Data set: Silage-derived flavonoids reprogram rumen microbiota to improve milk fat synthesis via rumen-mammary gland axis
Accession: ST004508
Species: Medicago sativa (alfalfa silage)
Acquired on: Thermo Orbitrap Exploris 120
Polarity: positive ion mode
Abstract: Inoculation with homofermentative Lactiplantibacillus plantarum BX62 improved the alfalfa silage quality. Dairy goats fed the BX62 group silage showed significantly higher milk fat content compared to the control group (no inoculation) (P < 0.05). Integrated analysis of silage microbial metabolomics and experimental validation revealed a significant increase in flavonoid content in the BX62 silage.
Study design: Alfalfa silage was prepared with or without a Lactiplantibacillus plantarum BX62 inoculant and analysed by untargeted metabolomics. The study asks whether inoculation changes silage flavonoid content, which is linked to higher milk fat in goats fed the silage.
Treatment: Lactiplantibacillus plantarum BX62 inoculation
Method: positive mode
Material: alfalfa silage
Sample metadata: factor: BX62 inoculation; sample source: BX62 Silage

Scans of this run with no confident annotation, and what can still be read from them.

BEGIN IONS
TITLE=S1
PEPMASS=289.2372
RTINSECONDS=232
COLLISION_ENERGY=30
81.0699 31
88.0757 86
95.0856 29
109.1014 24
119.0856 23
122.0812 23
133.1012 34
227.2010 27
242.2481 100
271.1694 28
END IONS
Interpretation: By mass alone: 88.0757 C4H10NO+, 81.0699 C6H9+. No formula scored well. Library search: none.

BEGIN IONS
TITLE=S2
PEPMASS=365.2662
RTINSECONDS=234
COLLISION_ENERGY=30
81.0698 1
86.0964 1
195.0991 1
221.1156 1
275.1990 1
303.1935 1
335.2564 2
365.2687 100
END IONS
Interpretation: Precursor loses CH2O to 335.2564. By mass alone: 86.0964 C5H12N+, 81.0698 C6H9+. Commonly read as 86.0964 (leucine or isoleucine immonium), though other structures fit. No formula scored well. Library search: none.

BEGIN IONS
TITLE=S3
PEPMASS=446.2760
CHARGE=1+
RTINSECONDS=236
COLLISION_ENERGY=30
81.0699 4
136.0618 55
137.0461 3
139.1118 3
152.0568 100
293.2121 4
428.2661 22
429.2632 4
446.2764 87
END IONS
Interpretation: Precursor loses H2O to 428.2661. Tentative formulas, best first: C23H36N5O4+ 0.80. The first would be C23H35N5O4 as [M+H]+. Under C23H36N5O4+: peaks explained: 428.2661 C23H34N5O3+, 152.0568 C5H6N5O+, 136.0618 C5H6N5+. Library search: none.

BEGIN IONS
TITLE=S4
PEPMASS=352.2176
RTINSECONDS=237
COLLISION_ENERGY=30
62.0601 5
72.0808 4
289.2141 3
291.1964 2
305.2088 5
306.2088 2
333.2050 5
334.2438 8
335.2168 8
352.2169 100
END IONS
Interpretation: The ion is C18H32NaO5+. The selected precursor is its M+1 isotope peak.

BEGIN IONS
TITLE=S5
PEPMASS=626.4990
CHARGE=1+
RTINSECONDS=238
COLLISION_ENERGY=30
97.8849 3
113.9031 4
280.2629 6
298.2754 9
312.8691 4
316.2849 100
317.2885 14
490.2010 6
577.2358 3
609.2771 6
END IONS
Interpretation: Tentative formulas, best first: C36H68NO7+ 0.50. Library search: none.

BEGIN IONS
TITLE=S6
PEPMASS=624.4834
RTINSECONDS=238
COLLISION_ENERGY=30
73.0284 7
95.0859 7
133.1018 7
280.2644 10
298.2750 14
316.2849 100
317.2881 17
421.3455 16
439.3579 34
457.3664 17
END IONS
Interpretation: By mass alone: 133.1018 C10H13+, 95.0859 C7H11+, 73.0284 C3H5O2+. No formula scored well. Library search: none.

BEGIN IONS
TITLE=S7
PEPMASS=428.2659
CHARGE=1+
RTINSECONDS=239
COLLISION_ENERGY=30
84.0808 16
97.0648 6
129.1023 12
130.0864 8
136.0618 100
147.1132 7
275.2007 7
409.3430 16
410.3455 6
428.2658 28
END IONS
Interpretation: By mass alone: 147.1132 C6H15N2O2+, 136.0618 C5H6N5+, 130.0864 C6H12NO2+, 129.1023 C6H13N2O+, 97.0648 C6H9O+, 84.0808 C5H10N+. Commonly read as 136.0618 (protonated adenine), 84.0808 (lysine or pipecolate immonium), though other structures fit. Tentative formulas, best first: C23H34N5O3+ 0.32. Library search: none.

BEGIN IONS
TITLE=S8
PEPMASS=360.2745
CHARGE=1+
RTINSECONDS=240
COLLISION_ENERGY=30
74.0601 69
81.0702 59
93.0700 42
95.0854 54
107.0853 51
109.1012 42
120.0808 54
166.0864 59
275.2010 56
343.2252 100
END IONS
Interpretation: The ion is C19H38NO5+.
Annotated peaks: 275.2010 C18H27O2+ loss of CH11NO3; 166.0864 C9H12NO2+; 109.1012 C8H13+; 107.0853 C8H11+; 95.0854 C7H11+; 93.0700 C7H9+; 81.0702 C6H9+
